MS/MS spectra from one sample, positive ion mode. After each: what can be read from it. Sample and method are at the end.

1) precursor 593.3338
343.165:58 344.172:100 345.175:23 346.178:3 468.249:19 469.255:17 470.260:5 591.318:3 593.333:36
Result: Likely formula C33H44N4O6 ([M+H]+, ion C33H45N4O6+). Likely class: Tetrapyrroles and derivatives. tR 4.1 min.
Fragment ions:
  344.172 = C22H22N3O+
  469.255 = C28H37O6+
  593.333 = C33H45N4O6+ precursor
Possible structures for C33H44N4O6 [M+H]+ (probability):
  CCC1=C(C)C(Cc2[nH]c(C=C3N=C(CC4NC(=O)C(C)C4CC)C(C)=C3CCC(=O)O)c(CCC(=O)O)c2C)NC1=O (in silico), p=16%
  none of these, p=84%

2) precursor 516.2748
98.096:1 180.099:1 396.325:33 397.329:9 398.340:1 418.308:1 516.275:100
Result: Ion formula probably C27H43NNaO5S+. Another ion of the same compound would help confirm this. tR 4.2 min.

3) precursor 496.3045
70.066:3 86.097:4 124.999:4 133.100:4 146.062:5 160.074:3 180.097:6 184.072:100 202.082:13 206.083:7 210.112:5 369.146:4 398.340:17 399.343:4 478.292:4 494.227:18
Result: A weak lead: PC 15:0, C23H46NO8P, [M+H]+. tR 4.0 min.
Fragment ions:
  86.097 = C5H12N+
  184.072 = C5H15NO4P+
  202.082 = C5H17NO5P+
  210.112 = C11H16NO3+
  478.292 = C23H45NO7P+ (H2O lost)

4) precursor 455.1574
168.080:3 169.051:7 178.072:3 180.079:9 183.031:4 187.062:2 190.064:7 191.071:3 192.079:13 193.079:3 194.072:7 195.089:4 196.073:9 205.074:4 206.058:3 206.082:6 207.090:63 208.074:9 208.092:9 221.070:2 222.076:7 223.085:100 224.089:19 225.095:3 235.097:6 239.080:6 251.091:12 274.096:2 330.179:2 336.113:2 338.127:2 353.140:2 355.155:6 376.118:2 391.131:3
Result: Ion formula probably C22H24ClN6O3+. tR 3.9 min.
Fragment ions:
  180.079 = C13H10N+
  183.031 = C8H8ClN2O+
  190.064 = C14H8N+
  192.079 = C14H10N+
  194.072 = C11H13ClN+

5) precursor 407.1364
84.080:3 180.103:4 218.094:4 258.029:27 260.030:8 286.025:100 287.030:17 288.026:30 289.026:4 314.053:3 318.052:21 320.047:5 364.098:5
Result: [M+H]+ of C20H23ClN2O5: Amlodipine metabolite M9, CCOC(=O)c1c(COCCN)nc(C)c(C(=O)OC)c1-c1ccccc1Cl. Some main peaks are unassigned, so the spectrum may be mixed. tR 4.2 min.

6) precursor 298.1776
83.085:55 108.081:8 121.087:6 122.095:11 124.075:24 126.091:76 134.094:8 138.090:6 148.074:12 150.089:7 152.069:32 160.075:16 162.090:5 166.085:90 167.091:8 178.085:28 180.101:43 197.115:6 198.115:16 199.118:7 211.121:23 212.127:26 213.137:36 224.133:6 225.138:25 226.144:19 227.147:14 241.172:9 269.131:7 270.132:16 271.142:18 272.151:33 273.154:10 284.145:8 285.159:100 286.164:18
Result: Low-mass fragments fit 122.095 C8H12N+, 108.081 C7H10N+, 83.085 C6H11+. Formula: undetermined. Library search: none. tR 4.1 min.

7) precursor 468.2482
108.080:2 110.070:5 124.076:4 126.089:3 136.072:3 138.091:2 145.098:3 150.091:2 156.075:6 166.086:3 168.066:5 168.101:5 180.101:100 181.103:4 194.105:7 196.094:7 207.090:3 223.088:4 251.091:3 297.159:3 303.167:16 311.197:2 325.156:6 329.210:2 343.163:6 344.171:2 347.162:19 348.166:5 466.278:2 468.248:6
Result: Ion formula probably C26H34N3O5+. tR 4.0 min.
Fragment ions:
  110.070 = C5H8N3+
  156.075 = C6H10N3O2+
  168.101 = C9H14NO2+
  180.101 = C10H14NO2+
  196.094 = C10H14NO3+
  303.167 = C17H23N2O3+
  325.156 = C24H21O+
  343.163 = C19H23N2O4+
  347.162 = C23H23O3+
  468.248 = C26H34N3O5+ precursor

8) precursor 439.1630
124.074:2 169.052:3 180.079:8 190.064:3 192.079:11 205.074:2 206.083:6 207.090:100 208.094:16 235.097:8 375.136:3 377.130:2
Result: [M+H]+ of C22H23ClN6O2; a weak lead is CC(O)CCc1nc(Cl)c(CO)n1Cc1ccc(-c2ccccc2-c2nn[nH]n2)cc1 or something close to it. tR 3.9 min.
Fragment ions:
  180.079 = C13H10N+
Possible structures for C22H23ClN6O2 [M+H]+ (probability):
  CC(O)CCc1nc(Cl)c(CO)n1Cc1ccc(-c2ccccc2-c2nn[nH]n2)cc1, p=41%
  CCCC(O)c1nc(Cl)c(CO)n1Cc1ccc(-c2ccccc2-c2nn[nH]n2)cc1, p=6%
  none of these, p=53%

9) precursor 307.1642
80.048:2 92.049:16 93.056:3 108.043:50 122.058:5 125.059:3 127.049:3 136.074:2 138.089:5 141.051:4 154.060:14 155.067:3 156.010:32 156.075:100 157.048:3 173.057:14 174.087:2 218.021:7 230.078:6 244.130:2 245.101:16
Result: Composition C16H23N2O4+; not identified further. A better scan would help confirm this. Some main peaks are unassigned, so the spectrum may be mixed. tR 3.8 min.

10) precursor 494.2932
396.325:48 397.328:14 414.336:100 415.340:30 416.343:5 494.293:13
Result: Likely formula C27H43NO5S ([M+H]+, ion C27H44NO5S+). tR 4.2 min.
Fragment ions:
  396.325 = C27H42NO+ (H2O4S lost)
  414.336 = C27H44NO2+ (SO3 lost)
  494.293 = C27H44NO5S+ precursor

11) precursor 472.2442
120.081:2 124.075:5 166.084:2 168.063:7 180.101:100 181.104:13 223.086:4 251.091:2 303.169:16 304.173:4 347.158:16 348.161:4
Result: Low-mass fragments fit 124.075 C7H10NO+. Tentative formulas, best first: C25H34N3O6+, score 0.10. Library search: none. tR 4.0 min.

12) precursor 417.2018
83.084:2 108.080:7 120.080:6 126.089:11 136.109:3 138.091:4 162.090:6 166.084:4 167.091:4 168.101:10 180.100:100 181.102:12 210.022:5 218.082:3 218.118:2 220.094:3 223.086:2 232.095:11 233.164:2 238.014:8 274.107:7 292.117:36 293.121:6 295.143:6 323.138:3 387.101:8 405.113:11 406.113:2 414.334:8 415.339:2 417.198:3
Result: Low-mass fragments fit 120.080 C8H10N+, 108.080 C7H10N+. Formula: undetermined. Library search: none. tR 4.3 min.

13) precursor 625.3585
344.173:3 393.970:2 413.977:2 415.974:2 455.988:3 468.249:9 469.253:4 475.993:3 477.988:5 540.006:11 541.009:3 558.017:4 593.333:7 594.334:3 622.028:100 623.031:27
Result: Composition C34H49N4O7+; not identified further. A better scan would help confirm this. Some main peaks are unassigned, so the spectrum may be mixed. tR 4.2 min.

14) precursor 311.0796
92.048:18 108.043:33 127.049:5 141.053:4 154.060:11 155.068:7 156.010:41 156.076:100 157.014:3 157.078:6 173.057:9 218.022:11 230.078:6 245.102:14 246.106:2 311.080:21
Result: [M+H]+ of C12H14N4O4S, probably Sulfadimethoxine, COc1cc(NS(=O)(=O)c2ccc(N)cc2)nc(OC)n1. Likely class: Benzene and substituted derivatives. tR 3.8 min.
Fragment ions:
  92.048 = C6H6N+ from *c1ccc(N)cc1
  108.043 = C6H6NO+
  127.049 = C5H7N2O2+
  154.060 = C6H8N3O2+ from *Nc1cc(OC)nc(OC)n1
  156.010 = C6H6NO2S+ from *S(=O)(=O)c1ccc(N)cc1
  156.076 = C6H10N3O2+ from *Nc1cc(OC)nc(OC)n1
  218.022 = C6H8N3O4S+ from *S(=O)(=O)Nc1cc(OC)nc(OC)n1
  245.102 = C12H13N4O2+ (H2O2S lost)
  311.080 = C12H15N4O4S+ precursor
Possible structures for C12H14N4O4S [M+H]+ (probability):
  Sulfadimethoxine, COc1cc(NS(=O)(=O)c2ccc(N)cc2)nc(OC)n1, p=79%
  sulphamoprine, COc1cc(OC)nc(NS(=O)(=O)c2ccc(N)cc2)n1, p=9%
  Sulfadoxine, COc1ncnc(NS(=O)(=O)c2ccc(N)cc2)c1OC, p=5%
  none of these, p=7%

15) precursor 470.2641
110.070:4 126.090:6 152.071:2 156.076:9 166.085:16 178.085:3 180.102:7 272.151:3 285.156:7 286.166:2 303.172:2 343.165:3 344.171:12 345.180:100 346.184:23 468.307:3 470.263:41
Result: Tentative formulas, best first: C26H36N3O5+, score 0.22. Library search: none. tR 3.9 min.

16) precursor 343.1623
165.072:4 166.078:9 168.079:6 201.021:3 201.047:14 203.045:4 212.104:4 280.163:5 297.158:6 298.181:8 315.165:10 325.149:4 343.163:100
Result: Ion formula probably C17H24N2NaO4+. A better scan would help confirm this. tR 3.9 min.

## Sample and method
Species: Homo sapiens
Mass spectrometer: maXis
Preparation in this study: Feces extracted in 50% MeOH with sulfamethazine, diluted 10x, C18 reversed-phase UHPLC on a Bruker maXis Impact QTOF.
Material: feces
Treatment: no buffer
Extract: 50% methanol
Clinical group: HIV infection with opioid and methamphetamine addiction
Method: C18 RP-UHPLC, Bruker maXis Impact
Title: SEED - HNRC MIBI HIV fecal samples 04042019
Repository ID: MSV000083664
